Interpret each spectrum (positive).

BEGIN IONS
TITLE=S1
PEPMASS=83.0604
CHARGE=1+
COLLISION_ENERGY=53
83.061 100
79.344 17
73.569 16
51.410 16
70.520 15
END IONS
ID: Ion formula C4H7N2+; adduct and structure open. This scan alone may not settle the call. tR 21.2 min.

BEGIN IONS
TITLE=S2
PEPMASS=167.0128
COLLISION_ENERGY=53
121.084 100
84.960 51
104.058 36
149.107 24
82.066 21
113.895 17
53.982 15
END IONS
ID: Likely inorganic or metal-containing ion. This scan alone may not settle the call. (p = 0.78). tR 21.2 min.

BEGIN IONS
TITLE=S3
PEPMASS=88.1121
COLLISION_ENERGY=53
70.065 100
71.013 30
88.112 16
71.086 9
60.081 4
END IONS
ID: Ion formula C5H14N+; adduct and structure open. The spectrum may be mixed. tR 21.3 min.

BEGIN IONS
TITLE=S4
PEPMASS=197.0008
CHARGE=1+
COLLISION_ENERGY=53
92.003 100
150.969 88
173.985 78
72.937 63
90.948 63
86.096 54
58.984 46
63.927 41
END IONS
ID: Likely inorganic or metal-containing ion. (p = 0.80). tR 21.2 min.

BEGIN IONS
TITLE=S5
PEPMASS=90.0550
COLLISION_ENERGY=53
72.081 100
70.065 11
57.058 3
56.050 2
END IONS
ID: Ion formula C3H8NO2+; adduct and structure open. Much of the strong signal is not assigned to this ion. The spectrum may be mixed. tR 21.3 min.

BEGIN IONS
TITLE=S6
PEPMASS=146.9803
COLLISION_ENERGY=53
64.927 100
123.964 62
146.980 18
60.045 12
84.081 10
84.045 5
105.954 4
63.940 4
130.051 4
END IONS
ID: Likely inorganic or metal-containing ion. (p = 0.80). tR 21.5 min.

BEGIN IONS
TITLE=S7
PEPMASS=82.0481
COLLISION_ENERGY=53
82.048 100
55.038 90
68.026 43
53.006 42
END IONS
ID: Ion formula C4H5N2+; adduct and structure open. What was isolated is the M+1 isotope of that ion. tR 21.3 min.

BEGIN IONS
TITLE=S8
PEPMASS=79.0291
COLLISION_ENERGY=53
52.019 100 C3H2N+ loss of HCN
79.029 9 precursor
75.989 6
62.049 6
50.749 6
51.001 5
69.134 5
END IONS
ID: Likely formula C4H2N2 ([M+H]+, ion C4H3N2+). (p = 0.74). tR 21.5 min.
Candidates for C4H2N2 [M+H]+, with the chance of each: fumaronitrile, N#CC=CC#N 0.18; 2,6-diazabicyclo[2.2.0]hexa-1(6),2,4-triene, c1nc2ncc1-2 0.03; other 0.79

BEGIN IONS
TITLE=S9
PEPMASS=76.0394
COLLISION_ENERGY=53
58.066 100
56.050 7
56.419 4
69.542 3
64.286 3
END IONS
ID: Ion formula C2H6NO2+; adduct and structure open. Much of the strong signal is not assigned to this ion. tR 21.2 min.

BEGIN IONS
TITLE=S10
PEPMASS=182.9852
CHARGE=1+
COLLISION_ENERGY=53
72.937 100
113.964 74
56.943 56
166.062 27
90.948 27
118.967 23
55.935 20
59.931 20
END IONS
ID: Likely inorganic or metal-containing ion. (p = 0.80). tR 21.2 min.

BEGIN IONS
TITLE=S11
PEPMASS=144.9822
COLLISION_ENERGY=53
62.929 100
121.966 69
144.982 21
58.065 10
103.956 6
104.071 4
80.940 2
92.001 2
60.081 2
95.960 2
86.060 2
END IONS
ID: Likely inorganic or metal-containing ion. (p = 0.80). tR 21.2 min.

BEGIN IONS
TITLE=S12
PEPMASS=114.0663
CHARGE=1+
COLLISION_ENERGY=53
114.066 100 precursor
86.071 8 C3H8N3+ loss of CO
104.082 3
72.045 2 C3H6NO+ loss of CH2N2
END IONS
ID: [M+H]+ of C4H7N3O, probably Creatinine, CN1CC(=O)NC1=N. (p = 0.71). tR 21.3 min.
Candidates, with the chance of each: Creatinine, CN1CC(=O)NC1=N as [M+H]+ 0.71; Creatine, CN(CC(=O)O)C(=N)N as [M+H-H2O]+ 0.05; other 0.24

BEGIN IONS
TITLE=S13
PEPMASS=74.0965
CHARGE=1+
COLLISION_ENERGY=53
58.065 100 C3H8N+ loss of CH4
56.050 5
64.016 4
63.756 3
62.764 3
END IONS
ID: Likely formula C4H11N ([M+H]+, ion C4H12N+). (p = 0.71). tR 21.1 min.
Candidates for C4H11N [M+H]+, with the chance of each: N-Butylamine, CCCCN 0.30; N-methylpropylamine, CCCNC 0.13; Sec-Butylamine, CCC(C)N 0.12; Isobutylamine, CC(C)CN 0.12; other 0.33

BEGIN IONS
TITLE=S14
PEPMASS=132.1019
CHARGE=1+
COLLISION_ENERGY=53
86.096 100 C5H12N+ loss of CH2O2
69.070 7 C5H9+ loss of CH5NO2
132.102 5 precursor
90.055 4
86.060 3
87.044 3
92.002 2
72.081 2
56.050 2
114.092 1
68.050 1
94.887 1
125.011 1
55.054 1
53.003 1
END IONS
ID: [M+H]+ of C6H13NO2; a weak lead is Isoleucine, CCC(C)C(N)C(=O)O or something close to it. Class: Carboxylic acids and derivatives. (p = 0.52). tR 21.3 min.
Candidates for C6H13NO2 [M+H]+, with the chance of each: Isoleucine, CCC(C)C(N)C(=O)O 0.34; Leucine, CC(C)CC(N)C(=O)O 0.09; Norleucine, CCCCC(N)C(=O)O 0.03; other 0.54

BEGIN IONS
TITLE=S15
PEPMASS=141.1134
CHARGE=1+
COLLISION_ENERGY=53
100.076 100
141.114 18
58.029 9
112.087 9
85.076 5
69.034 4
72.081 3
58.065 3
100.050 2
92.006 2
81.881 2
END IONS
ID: Ion formula C6H13N4+; adduct and structure open. tR 21.4 min.

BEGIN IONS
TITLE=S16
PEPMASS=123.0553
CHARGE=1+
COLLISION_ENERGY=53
123.055 100 precursor
80.050 46 C5H6N+ loss of HNCO
96.044 16 C5H6NO+ loss of HCN
53.039 6 C4H5+ loss of C2H2N2O
78.034 3 C5H4N+ loss of CH3NO
106.073 3
96.074 3
95.068 2
105.011 2
END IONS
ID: [M+H]+ of C6H6N2O; best candidate, uncertain: Nicotinamide, NC(=O)c1cccnc1. (p = 0.63). tR 21.4 min.
Candidates for C6H6N2O [M+H]+, with the chance of each: Nicotinamide, NC(=O)c1cccnc1 0.63; other 0.37

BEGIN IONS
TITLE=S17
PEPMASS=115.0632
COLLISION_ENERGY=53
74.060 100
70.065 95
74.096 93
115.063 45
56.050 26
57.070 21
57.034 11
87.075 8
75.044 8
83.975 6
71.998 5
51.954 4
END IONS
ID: Small ions: 75.044 C3H7O2+, 74.060 C3H8NO+, 70.065 C4H8N+, 57.070 C4H9+, 57.034 C3H5O+, 56.050 C3H6N+. Often a marker: 70.065 (proline immonium); isomers are possible. Formula: undetermined. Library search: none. The spectrum may be mixed. tR 21.1 min.

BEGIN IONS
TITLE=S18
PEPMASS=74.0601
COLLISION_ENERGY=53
74.060 100 precursor
56.050 94 C3H6N+ loss of H2O
57.070 61
57.034 43 C3H5O+ loss of NH3
57.045 24
67.860 7
52.825 7
52.045 6
53.003 6
END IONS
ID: Likely formula C3H7NO ([M+H]+, ion C3H8NO+). This scan alone may not settle the call. (p = 0.89) The spectrum may be mixed. tR 21.2 min.
Candidates for C3H7NO [M+H]+, with the chance of each: Propanamide, CCC(N)=O 0.14; Aminoacetone, CC(=O)CN 0.13; 3-Aminopropanal, NCCC=O 0.05; 2-aminocyclopropan-1-ol, NC1CC1O 0.03; other 0.65

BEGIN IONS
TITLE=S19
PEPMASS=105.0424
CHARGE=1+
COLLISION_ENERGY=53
64.016 100 C2H3NNa+ loss of C2H3N
59.069 32
95.050 14
79.054 11
99.033 10
92.001 10
END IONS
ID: Best ion formula, uncertain: C4H6N2Na+. This scan alone may not settle the call. (p = 0.74). tR 21.2 min.

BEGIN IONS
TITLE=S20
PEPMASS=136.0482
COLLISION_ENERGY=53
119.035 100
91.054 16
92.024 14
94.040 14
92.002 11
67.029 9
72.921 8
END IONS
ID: Ion formula C4H7N3NaO+; adduct and structure open. This ion alone may not settle the call. The spectrum may be mixed. tR 21.3 min.

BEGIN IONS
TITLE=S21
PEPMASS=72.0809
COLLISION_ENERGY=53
72.081 100 precursor
57.058 12
70.065 7
56.050 6 C3H6N+ loss of CH4
55.054 2 C4H7+ loss of NH3
56.391 1
END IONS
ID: Ion formula C4H10N+; adduct and structure open. (p = 1.00). tR 21.3 min.

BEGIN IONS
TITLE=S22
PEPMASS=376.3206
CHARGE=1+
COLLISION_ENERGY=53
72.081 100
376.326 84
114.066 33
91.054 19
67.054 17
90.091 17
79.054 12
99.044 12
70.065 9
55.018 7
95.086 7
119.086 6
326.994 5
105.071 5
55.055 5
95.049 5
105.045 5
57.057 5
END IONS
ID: Small ions: 119.086 C9H11+, 114.066 C4H8N3O+, 105.045 C6H5N2+, 99.044 C5H7O2+, 95.086 C7H11+, 95.049 C6H7O+, 91.054 C7H7+, 90.091 C4H12NO+, 79.054 C6H7+, 72.081 C4H10N+, 70.065 C4H8N+, 67.054 C5H7+, 55.055 C4H7+, 55.018 C3H3O+. Often a marker: 91.054 (benzyl or tropylium); isomers are possible. Formula: undetermined. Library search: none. tR 21.2 min.

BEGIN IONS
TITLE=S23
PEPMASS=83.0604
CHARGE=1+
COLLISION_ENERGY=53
56.050 100 C3H6N+ loss of HCN
64.065 36
54.107 35
53.639 28
END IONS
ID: Likely formula C4H6N2 ([M+H]+, ion C4H7N2+). This scan alone may not settle the call. (p = 0.77). tR 21.2 min.
Candidates for C4H6N2 [M+H]+, with the chance of each: Fomepizole, Cc1cn[nH]c1 0.19; 1-Methylimidazole, Cn1ccnc1 0.04; other 0.77

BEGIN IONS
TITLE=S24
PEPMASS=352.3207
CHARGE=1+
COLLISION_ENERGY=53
352.322 100 precursor
72.081 96 C4H10N+
67.054 24 C5H7+
90.091 20 C4H12NO+
81.070 13 C6H9+
70.065 10 C4H8N+
95.085 9 C7H11+
79.054 9 C6H7+
55.055 9 C4H7+
69.070 6 C5H9+
114.066 6
57.058 4
65.039 3
56.050 3
93.070 3
307.263 3
91.054 2
109.101 2
END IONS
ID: [M+H]+ of C22H41NO2; a weak lead is 2-(dimethylamino)ethyl (9Z,12Z)-octadeca-9,12-dienoate, CCCCCC=CCC=CCCCCCCCC(=O)OCCN(C)C or something close to it. Class: Fatty Acyls. (p = 0.56). tR 21.3 min.
Candidates for C22H41NO2 [M+H]+, with the chance of each: 2-(dimethylamino)ethyl (9Z,12Z)-octadeca-9,12-dienoate, CCCCCC=CCC=CCCCCCCCC(=O)OCCN(C)C 0.56; N-(1-hydroxybutan-2-yl)octadeca-9,12-dienamide, CCCCCC=CCC=CCCCCCCCC(=O)NC(CC)CO 0.05; other 0.39

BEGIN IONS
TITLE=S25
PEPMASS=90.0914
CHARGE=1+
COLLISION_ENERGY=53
72.081 100 C4H10N+ loss of H2O
90.091 58 precursor
70.065 11
57.058 3
56.050 2
END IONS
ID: [M+H]+ of C4H11NO, probably Dimethylethanolamine, CN(C)CCO. Class: Organonitrogen compounds. (p = 0.77). tR 21.2 min.
Candidates for C4H11NO [M+H]+, with the chance of each: Dimethylethanolamine, CN(C)CCO 0.77; other 0.23

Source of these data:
Species: Mus musculus
Acquired on: Thermo Q Exactive Orbitrap
Study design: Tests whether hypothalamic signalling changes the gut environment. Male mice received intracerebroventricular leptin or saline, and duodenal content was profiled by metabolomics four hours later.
This injection: time: 4 h after injection; material: duodenum intestinal content; treatment: vehicle (saline); chromatography: HILIC; Merck SeQuant ZIC-HILIC (150 x 2.1 mm, 5 µm); treatment group: Vehicle
Data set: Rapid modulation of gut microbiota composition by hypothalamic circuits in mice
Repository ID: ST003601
